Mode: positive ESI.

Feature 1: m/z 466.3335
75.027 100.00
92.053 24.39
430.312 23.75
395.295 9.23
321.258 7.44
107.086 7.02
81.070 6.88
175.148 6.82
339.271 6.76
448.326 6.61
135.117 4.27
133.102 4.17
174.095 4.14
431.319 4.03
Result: [M+H]+ of C27H47NO3S; a weak lead is CSCCNC(=O)CCC(C)C1CCC2C3C(O)CC4CC(O)CCC4(C)C3CCC12C or something close to it. Likely class: Steroids and steroid derivatives. Confidence 0.51. RT 5.3 min.
Assigned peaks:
  75.027 = C3H7S+
  81.070 = C6H9+
  92.053 = C3H10NS+
  107.086 = C8H11+
  133.102 = C10H13+
  135.117 = C10H15+
  174.095 = C8H16NOS+
  175.148 = C13H19+
  321.258 = C24H33+
  339.271 = C21H39OS+
  448.326 = C27H46NO2S+
Ranked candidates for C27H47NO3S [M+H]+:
  0.19 CSCCNC(=O)CCC(C)C1CCC2C3C(O)CC4CC(O)CCC4(C)C3CCC12C
  0.08 CSCCNC(=O)CCC(C)C1CCC2C3CCC4CC(O)CCC4(C)C3CC(O)C12C
  0.05 CSCCNC(=O)CCC(C)C1CCC2C3CC(O)C4CC(O)CCC4(C)C3CCC12C (in silico)
  0.68 other

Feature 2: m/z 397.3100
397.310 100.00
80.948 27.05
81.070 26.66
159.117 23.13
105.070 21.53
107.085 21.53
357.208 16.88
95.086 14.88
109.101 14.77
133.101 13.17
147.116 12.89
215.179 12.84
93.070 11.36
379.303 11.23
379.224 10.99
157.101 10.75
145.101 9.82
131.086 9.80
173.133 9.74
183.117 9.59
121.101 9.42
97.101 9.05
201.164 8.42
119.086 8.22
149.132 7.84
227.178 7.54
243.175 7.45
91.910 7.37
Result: The ion is C27H41O2+. Likely class: Steroids and steroid derivatives. Confidence 1.00. RT 5.3 min.
Assigned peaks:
  81.070 = C6H9+
  93.070 = C7H9+
  95.086 = C7H11+
  97.101 = C7H13+
  105.070 = C8H9+
  107.085 = C8H11+
  109.101 = C8H13+
  119.086 = C9H11+
  121.101 = C9H13+
  131.086 = C10H11+
  133.101 = C10H13+
  145.101 = C11H13+
  147.116 = C11H15+
  149.132 = C11H17+
  157.101 = C12H13+
  159.117 = C12H15+
  173.133 = C13H17+
  183.117 = C14H15+
  201.164 = C15H21+
  215.179 = C16H23+
  243.175 = C17H23O+
  397.310 = C27H41O2+ (precursor)

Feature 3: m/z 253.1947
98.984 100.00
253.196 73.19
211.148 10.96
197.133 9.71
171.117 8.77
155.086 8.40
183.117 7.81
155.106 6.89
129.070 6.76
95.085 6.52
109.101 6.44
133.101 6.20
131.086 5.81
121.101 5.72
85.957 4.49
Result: The ion is C19H25+. This scan alone may not settle the call. Much of the strong signal is not assigned to this ion. RT 5.3 min.

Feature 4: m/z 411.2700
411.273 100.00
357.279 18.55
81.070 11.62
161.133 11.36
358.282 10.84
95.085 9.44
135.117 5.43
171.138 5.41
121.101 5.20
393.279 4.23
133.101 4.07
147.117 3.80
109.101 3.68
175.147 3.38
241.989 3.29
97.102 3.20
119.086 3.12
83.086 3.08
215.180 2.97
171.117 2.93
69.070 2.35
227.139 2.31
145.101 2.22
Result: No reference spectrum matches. Formula: undetermined. Small ions: 171.117 C13H15+, 161.133 C12H17+, 147.117 C11H15+, 145.101 C11H13+, 135.117 C10H15+, 133.101 C10H13+, 121.101 C9H13+, 119.086 C9H11+, 109.101 C8H13+, 97.102 C7H13+, 95.085 C7H11+, 83.086 C6H11+, 81.070 C6H9+, 69.070 C5H9+. RT 5.3 min.

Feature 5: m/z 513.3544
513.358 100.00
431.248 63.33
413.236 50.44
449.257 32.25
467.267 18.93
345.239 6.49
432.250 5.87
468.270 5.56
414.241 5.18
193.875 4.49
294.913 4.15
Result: Best ion formula, uncertain: C30H50NaO5+. This scan alone may not settle the call. Much of the strong signal is not assigned to this ion. RT 5.3 min.

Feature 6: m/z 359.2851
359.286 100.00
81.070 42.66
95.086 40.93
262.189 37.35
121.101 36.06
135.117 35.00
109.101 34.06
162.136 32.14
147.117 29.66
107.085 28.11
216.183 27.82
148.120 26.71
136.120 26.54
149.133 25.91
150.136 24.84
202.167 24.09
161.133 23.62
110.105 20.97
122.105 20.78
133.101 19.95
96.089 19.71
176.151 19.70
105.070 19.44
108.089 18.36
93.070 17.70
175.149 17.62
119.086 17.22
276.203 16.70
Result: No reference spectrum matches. Formula: undetermined. Small ions: 149.133 C11H17+, 147.117 C11H15+, 135.117 C10H15+, 133.101 C10H13+, 121.101 C9H13+, 119.086 C9H11+, 109.101 C8H13+, 107.085 C8H11+, 105.070 C8H9+, 95.086 C7H11+, 93.070 C7H9+, 81.070 C6H9+. RT 5.3 min.

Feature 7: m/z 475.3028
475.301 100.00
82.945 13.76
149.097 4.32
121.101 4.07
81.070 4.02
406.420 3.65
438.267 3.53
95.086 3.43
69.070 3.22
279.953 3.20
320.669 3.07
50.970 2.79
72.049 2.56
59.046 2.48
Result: Best ion formula, uncertain: C26H44NaO6+. This ion alone may not settle the call. RT 5.3 min.

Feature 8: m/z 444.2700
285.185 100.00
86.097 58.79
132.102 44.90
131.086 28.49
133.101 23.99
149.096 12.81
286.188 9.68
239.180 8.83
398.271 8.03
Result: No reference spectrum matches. Ranked ion formulas (unconfirmed): C21H38N3O7+ (score 0.43, explains 91%). Small ions: 133.101 C10H13+, 132.102 C6H14NO2+, 131.086 C10H11+, 86.097 C5H12N+. Often a marker: 86.097 (leucine or isoleucine immonium); isomers are possible. RT 5.4 min.

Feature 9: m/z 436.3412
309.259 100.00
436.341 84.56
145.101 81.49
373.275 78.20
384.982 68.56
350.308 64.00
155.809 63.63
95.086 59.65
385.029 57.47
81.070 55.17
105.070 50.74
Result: Tentatively Maxacalcitol, C=C1C(=CC=C2CCCC3(C)C2CCC3C(C)OCCC(C)(C)O)CC(O)CC1O (C26H42O4, [M+NH4]+). Likely class: Steroids and steroid derivatives. Confidence 0.56. RT 5.4 min.
Assigned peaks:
  81.070 = C6H9+
  95.086 = C7H11+
  105.070 = C8H9+
  145.101 = C11H13+
  309.259 = C23H33+
  373.275 = C24H37O3+
  436.341 = C26H46NO4+ (precursor)
Ranked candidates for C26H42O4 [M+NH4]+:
  0.56 Maxacalcitol, C=C1C(=CC=C2CCCC3(C)C2CCC3C(C)OCCC(C)(C)O)CC(O)CC1O
  0.05 CC(=O)OC1CC2C(CC=C3CC(O)CCC32C)C2CCC(C(C)CCCO)C12C
  0.05 COC(=O)CCC(C)C1CCC2C3CCC4CC(O)CCC4(C)C3=CC(OC)C12C
  0.34 other

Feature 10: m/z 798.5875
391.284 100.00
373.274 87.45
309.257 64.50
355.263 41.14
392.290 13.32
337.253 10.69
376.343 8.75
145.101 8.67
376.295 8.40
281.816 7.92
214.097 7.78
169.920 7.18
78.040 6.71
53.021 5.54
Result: Likely 12-Ketolithocholic acid, CC(CCC(=O)O)C1CCC2C3CCC4CC(O)CCC4(C)C3CC(=O)C12C or a close isomer (C24H38O4, [2M+NH4]+). Likely class: Steroids and steroid derivatives. This ion alone may not settle the call. Confidence 0.74. RT 5.4 min.
Assigned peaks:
  145.101 = C11H13+
  309.257 = C23H33+
  337.253 = C24H33O+
  355.263 = C24H35O2+
  373.274 = C24H37O3+
  376.343 = C21H46NO4+
  391.284 = C24H39O4+

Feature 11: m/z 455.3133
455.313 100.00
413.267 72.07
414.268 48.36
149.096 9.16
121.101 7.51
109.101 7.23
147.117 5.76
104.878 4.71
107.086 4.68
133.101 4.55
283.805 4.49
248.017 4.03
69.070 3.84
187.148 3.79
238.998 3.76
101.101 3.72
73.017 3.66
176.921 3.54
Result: Best ion formula, uncertain: C27H44NaO4+. This scan alone may not settle the call. Confidence 0.90. RT 5.5 min.
Assigned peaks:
  69.070 = C5H9+
  107.086 = C8H11+
  109.101 = C8H13+
  121.101 = C9H13+
  133.101 = C10H13+
  147.117 = C11H15+
  149.096 = C10H13O+
  187.148 = C14H19+
  413.267 = C24H38NaO4+
  455.313 = C27H44NaO4+ (precursor)
Ranked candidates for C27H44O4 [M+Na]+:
  0.21 Calcitetrol, C=C1C(=CC=C2CCCC3(C)C2CCC3C(C)CCC(O)C(C)(C)O)CC(O)CC1O
  0.79 other

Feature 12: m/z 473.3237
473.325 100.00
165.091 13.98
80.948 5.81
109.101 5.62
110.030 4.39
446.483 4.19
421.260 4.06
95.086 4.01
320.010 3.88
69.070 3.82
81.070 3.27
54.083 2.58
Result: Tentatively trihydroxycholestanoic acid, CC(CCCC(C)C1CCC2C3C(O)CC4CC(O)CCC4(C)C3CC(O)C12C)C(=O)O (C27H46O5, [M+Na]+). This ion alone may not settle the call. Confidence 0.57. RT 5.5 min.
Assigned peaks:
  69.070 = C5H9+
  81.070 = C6H9+
  95.086 = C7H11+
  109.101 = C8H13+
  165.091 = C10H13O2+
  473.325 = C27H46NaO5+ (precursor)

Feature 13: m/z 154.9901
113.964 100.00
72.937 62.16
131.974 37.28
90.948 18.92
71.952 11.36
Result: Reads as inorganic or metal-containing ion. Confidence 0.80. RT 5.5 min.

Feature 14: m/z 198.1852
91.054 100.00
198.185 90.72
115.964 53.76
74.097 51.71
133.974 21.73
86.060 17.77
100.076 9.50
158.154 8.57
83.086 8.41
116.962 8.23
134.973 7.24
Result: Best ion formula, uncertain: C12H24NO+. Confidence 0.90. RT 5.5 min.
Assigned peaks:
  74.097 = C4H12N+
  83.086 = C6H11+
  86.060 = C4H8NO+
  91.054 = C7H7+
  100.076 = C5H10NO+
  158.154 = C9H20NO+
  198.185 = C12H24NO+ (precursor)

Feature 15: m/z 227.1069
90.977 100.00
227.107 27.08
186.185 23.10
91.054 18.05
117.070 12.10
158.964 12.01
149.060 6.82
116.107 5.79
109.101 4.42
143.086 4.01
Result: The ion is C15H15O2+. Much of the strong signal is not assigned to this ion. RT 5.6 min.

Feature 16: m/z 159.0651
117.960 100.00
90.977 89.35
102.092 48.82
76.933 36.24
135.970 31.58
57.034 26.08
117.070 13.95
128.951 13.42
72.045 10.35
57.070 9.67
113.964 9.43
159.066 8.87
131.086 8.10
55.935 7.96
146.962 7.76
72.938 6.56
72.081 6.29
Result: Reads as inorganic or metal-containing ion. This scan alone may not settle the call. Confidence 0.78. RT 5.6 min.

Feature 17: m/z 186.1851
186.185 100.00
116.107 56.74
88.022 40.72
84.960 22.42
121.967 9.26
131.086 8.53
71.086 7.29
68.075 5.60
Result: The ion is C11H24NO+. This scan alone may not settle the call. RT 5.6 min.

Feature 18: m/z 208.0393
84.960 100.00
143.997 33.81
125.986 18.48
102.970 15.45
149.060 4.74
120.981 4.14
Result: Reads as calcium adduct ion (CaC7H10N3O2+). Confidence 0.80. RT 5.6 min.

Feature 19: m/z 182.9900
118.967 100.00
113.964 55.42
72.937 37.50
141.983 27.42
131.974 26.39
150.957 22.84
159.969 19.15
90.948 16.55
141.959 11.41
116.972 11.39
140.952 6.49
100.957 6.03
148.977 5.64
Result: Reads as inorganic or metal-containing ion. Confidence 0.80. RT 5.7 min.

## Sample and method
Source: Rattus norvegicus
MS platform: Q Exactive
Preparation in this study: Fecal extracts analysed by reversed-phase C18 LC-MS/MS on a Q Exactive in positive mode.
Setting: normal light-dark cycle
Treatment: prebiotic diet
Material: feces
Data set: ONR Primary - Rat - fecal
